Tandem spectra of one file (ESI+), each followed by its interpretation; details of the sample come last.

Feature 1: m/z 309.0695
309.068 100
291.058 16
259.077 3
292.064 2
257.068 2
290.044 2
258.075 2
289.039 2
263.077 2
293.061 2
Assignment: Precursor loses H2O to 291.058. Ranked ion formulas (unconfirmed): C14H11F2N2O4+ 0.72. Top candidate: [M+H]+ of C14H10F2N2O4. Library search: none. Elutes at 14.1 min.

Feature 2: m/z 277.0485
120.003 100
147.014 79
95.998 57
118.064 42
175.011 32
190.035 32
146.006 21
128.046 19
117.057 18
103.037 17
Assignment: Low-mass fragments fit 118.064 C8H8N+, 103.037 C4H7O3+. No formula scored well. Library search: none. Elutes at 14.2 min.

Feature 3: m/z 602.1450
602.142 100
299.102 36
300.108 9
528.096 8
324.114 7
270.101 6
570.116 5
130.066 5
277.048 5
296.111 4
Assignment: Precursor loses CH4O to 570.116. No formula scored well. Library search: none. Elutes at 14.2 min.

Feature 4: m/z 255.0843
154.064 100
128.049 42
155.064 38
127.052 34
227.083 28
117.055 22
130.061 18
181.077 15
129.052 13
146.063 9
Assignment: Low-mass fragments fit 128.049 C9H6N+, 117.055 C5H9O3+. No formula scored well. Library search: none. Elutes at 14.2 min.

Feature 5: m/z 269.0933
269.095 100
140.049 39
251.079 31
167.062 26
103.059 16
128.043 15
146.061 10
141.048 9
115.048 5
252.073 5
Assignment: Precursor loses C5H7NO3 to 140.049. No formula scored well. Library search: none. Elutes at 14.3 min.

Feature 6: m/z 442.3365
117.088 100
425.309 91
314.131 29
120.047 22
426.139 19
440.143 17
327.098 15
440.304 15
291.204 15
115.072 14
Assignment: Precursor loses NH3 to 425.309. No formula scored well. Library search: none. Elutes at 14.3 min.

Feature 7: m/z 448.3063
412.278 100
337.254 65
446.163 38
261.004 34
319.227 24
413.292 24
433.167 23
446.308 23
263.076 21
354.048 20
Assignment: Ion formula probably C26H42NO5+. Elutes at 14.3 min.

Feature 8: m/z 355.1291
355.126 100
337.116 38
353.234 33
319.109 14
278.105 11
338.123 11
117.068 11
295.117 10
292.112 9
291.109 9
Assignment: Precursor loses H2O to 337.116, CH2O2 + H2O to 291.109. No formula scored well. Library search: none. Elutes at 14.3 min.

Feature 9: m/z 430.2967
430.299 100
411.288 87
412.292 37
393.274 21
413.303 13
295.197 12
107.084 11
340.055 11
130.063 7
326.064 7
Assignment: Ion formula probably C24H41NNaO4+. This ion alone may not settle the call. Elutes at 14.4 min.

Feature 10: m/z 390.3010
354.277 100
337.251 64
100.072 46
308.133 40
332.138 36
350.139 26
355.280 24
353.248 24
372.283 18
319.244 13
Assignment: Ion formula C24H40NO3+; adduct and structure open. Some main peaks are unassigned, so the spectrum may be mixed. Elutes at 14.5 min.

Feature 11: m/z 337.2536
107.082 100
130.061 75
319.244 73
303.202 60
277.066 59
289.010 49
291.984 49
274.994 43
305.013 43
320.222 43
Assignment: Ion formula probably C24H33O+. May be an in-source fragment. Some main peaks are unassigned, so the spectrum may be mixed. Elutes at 14.5 min.

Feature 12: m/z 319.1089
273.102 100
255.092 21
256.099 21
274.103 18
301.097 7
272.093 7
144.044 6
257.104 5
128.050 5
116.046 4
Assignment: Likely formula C19H14N2O3 ([M+H]+, ion C19H15N2O3+). (p = 0.82). Elutes at 14.6 min.
Peak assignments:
  144.044 = C9H6NO+ loss of C10H9NO2
  256.099 = C18H12N2+•
  273.102 = C18H13N2O+ loss of CH2O2
  301.097 = C19H13N2O2+ loss of H2O

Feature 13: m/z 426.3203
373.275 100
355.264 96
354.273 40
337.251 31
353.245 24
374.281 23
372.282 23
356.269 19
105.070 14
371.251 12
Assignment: Ion formula probably C24H44NO5+. A better scan would help confirm this. Elutes at 14.6 min.

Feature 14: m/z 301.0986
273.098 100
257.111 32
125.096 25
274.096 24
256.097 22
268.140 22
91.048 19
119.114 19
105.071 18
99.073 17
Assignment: Ion formula probably C19H13N2O2+. This ion alone may not settle the call. Some main peaks are unassigned, so the spectrum may be mixed. Elutes at 14.6 min.

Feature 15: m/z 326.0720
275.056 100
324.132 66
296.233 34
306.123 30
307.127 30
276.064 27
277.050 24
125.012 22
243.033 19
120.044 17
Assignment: No formula scored well. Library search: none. Elutes at 14.7 min.

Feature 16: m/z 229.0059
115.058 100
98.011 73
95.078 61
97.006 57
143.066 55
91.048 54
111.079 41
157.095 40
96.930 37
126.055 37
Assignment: No formula scored well. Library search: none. Elutes at 14.8 min.

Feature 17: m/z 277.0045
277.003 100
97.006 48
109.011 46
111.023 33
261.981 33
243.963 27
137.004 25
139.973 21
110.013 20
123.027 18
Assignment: No formula scored well. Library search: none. Elutes at 14.8 min.

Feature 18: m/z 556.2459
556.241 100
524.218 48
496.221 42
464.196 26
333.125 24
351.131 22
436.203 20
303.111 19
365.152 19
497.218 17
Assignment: Precursor loses CH4O to 524.218, C2H4O2 to 496.221. No formula scored well. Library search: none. Elutes at 14.8 min.

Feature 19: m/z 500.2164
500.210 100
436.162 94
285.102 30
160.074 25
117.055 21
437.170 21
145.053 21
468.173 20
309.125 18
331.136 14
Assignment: Low-mass fragments fit 117.055 C5H9O3+. No formula scored well. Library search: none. Elutes at 14.8 min.

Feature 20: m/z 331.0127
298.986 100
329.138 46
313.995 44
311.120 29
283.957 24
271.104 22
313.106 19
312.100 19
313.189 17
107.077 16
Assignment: Precursor loses CH4O to 298.986. No formula scored well. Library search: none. Elutes at 14.8 min.

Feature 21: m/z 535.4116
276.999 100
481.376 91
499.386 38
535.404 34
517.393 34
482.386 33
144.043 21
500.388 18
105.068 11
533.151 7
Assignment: Likely formula C31H54N2O5 ([M+H]+, ion C31H55N2O5+). (p = 0.81). Elutes at 14.9 min.
Peak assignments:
  144.043 = C9H6NO+
  481.376 = C31H49N2O2+ loss of 3 H2O
  482.386 = C31H50N2O2+•
  499.386 = C31H51N2O3+ loss of 2 H2O
  535.404 = C31H55N2O5+ (precursor)

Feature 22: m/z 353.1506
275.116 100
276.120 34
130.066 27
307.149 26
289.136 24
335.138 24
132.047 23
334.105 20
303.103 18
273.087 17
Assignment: Likely formula C20H20N2O4 ([M+H]+, ion C20H21N2O4+). Elutes at 14.9 min.

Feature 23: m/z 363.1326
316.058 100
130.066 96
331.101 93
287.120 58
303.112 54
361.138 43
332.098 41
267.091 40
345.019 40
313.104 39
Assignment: Low-mass fragments fit 130.066 C9H8N+. No formula scored well. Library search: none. Elutes at 15.0 min.

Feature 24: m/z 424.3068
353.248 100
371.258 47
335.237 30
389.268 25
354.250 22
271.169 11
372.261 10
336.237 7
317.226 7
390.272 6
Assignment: [M+NH4]+ of C24H38O5; best candidate, uncertain: 7-Ketodeoxycholic acid, CC(CCC(=O)O)C1CCC2C3C(=O)CC4CC(O)CCC4(C)C3CC(O)C12C. (p = 0.63). Elutes at 15.0 min.
Structure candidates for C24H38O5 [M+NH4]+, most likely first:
  7-Ketodeoxycholic acid, CC(CCC(=O)O)C1CCC2C3C(=O)CC4CC(O)CCC4(C)C3CC(O)C12C, p=0.63
  other, p=0.37
Peak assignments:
  335.237 = C24H31O+ loss of H11NO4
  353.248 = C24H33O2+ loss of H9NO3
  371.258 = C24H35O3+ loss of 2 H2O + NH3
  389.268 = C24H37O4+ loss of H2O + NH3

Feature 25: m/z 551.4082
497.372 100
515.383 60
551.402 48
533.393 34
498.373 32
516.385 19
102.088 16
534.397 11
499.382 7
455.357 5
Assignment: Likely formula C31H54N2O6 ([M+H]+, ion C31H55N2O6+). (p = 0.87). Elutes at 15.1 min.
Structure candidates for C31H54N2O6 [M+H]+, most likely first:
  Murecholamide, CC(=O)N(O)CCCCCNC(=O)CCC(C)C1CCC2C3C(O)CC4CC(O)CCC4(C)C3CC(O)C12C, p=0.49
  other, p=0.51
Peak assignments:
  497.372 = C31H49N2O3+ loss of 3 H2O
  515.383 = C31H51N2O4+ loss of 2 H2O
  533.393 = C31H53N2O5+ loss of H2O
  551.402 = C31H55N2O6+ (precursor)

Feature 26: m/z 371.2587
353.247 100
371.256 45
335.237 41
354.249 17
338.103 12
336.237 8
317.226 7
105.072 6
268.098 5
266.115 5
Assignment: Ion formula probably C24H35O3+. May be an in-source fragment. (p = 0.78). Elutes at 15.1 min.
Peak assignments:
  317.226 = C24H29+ loss of 3 H2O
  335.237 = C24H31O+ loss of 2 H2O
  353.247 = C24H33O2+ loss of H2O
  371.256 = C24H35O3+ (precursor)

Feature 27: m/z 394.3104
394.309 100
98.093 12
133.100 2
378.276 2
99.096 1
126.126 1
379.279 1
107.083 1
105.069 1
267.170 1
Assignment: Likely formula C27H39NO ([M+H]+, ion C27H40NO+). Elutes at 15.1 min.

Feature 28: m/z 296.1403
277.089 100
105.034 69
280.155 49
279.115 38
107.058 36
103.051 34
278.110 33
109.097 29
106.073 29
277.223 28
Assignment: Likely formula C17H17N3O2 ([M+H]+, ion C17H18N3O2+). Some main peaks are unassigned, so the spectrum may be mixed. Elutes at 15.1 min.

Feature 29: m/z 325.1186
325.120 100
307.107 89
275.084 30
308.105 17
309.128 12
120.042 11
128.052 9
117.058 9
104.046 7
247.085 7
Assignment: Precursor loses H2O to 307.107. No formula scored well. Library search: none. Elutes at 15.2 min.

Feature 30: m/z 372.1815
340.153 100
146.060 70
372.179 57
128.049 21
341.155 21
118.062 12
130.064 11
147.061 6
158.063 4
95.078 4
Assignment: Likely formula C21H25NO5 ([M+H]+, ion C21H26NO5+). (p = 0.77). Elutes at 15.3 min.
Peak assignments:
  128.049 = C9H6N+
  130.064 = C9H8N+
  146.060 = C9H8NO+
  340.153 = C20H22NO4+ loss of CH4O
  372.179 = C21H26NO5+ (precursor)

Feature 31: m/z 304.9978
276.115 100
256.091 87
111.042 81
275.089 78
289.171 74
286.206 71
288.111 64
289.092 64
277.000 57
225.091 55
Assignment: Precursor loses CO to 277.000. No formula scored well. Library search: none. Elutes at 15.3 min.

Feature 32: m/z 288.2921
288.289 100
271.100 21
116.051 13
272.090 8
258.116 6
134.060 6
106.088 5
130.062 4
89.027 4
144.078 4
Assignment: Ion formula probably C17H38NO2+. A better scan would help confirm this. Elutes at 15.3 min.

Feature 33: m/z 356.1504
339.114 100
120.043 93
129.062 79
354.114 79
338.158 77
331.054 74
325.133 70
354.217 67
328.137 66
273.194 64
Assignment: Ion formula probably C20H22NO5+. Some main peaks are unassigned, so the spectrum may be mixed. Elutes at 15.3 min.

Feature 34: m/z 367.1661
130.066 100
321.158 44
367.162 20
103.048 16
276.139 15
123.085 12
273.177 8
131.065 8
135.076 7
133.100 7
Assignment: Precursor loses CH2O2 to 321.158. Low-mass fragments fit 133.100 C10H13+. No formula scored well. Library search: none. Elutes at 15.4 min.

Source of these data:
Source: Paracoccus homiensis
Acquired on: micrOTOF-Q II
Study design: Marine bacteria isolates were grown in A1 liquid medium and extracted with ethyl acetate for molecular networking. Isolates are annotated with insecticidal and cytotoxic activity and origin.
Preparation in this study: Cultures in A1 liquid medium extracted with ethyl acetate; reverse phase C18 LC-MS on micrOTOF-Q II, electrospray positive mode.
Run details: method: C18 reverse phase, ESI positive, micrOTOF-Q II; material: bacterial culture extract; extract: ethyl acetate; insecticidal activity class: C; medium: A1 liquid medium
Study: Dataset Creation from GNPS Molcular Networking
Tags: Marine, Bacteria
